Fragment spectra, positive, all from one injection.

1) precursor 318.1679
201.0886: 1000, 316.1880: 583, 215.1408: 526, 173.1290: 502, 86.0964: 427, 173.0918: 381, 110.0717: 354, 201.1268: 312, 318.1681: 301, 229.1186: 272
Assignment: Ion C13H24N3O6+, likely [M+H]+ of C13H23N3O6; structure open. A better scan would help confirm this. Estimated probability 0.80. RT = 91 s.
Fragment ions: 86.0964 = C5H12N+; 110.0717 = C5H8N3+; 173.0918 = C7H13N2O3+; 173.1290 = C8H17N2O2+; 201.0886 = C8H13N2O4+; 215.1408 = C10H19N2O3+; 229.1186 = C10H17N2O4+ (loss of C3H7NO2); 318.1681 = C13H24N3O6+ precursor

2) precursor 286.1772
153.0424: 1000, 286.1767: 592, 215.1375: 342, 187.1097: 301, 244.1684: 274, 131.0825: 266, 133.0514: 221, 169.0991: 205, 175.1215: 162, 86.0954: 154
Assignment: [M+H]+ of C13H23N3O4; a weak lead is Ala-Pro-Val, CC(N)C(=O)N1CCCC1C(=O)NC(C(=O)O)C(C)C or something close to it. Class: Carboxylic acids and derivatives. A better scan would help confirm this. Estimated probability 0.55. RT = 91 s.
Fragment ions: 86.0954 = C5H12N+; 131.0825 = C5H11N2O2+; 175.1215 = C11H15N2+; 215.1375 = C10H19N2O3+ (loss of C3H5NO); 286.1767 = C13H24N3O4+ precursor
Chance of each structure for C13H23N3O4 [M+H]+: Ala-Pro-Val, CC(N)C(=O)N1CCCC1C(=O)NC(C(=O)O)C(C)C: 55%; none of these: 45%

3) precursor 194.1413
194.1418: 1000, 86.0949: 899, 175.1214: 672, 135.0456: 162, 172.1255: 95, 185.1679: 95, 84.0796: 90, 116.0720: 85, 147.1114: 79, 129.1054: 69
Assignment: No annotation. RT = 92 s

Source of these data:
Organism: Mus musculus
Mass spectrometer: maXis
Study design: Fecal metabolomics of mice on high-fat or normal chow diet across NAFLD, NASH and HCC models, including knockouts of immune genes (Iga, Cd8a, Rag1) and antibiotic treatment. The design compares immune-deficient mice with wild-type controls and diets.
This injection: extract: ethanol-water (9:1); time: 11 months; health: obese no IgA; genotype: Iga knockout; method: reverse phase C18, ESI positive, maXis Impact HD; antibiotics: none; strain: C57Bl/6; material: feces; treatment: high-fat diet
Dataset: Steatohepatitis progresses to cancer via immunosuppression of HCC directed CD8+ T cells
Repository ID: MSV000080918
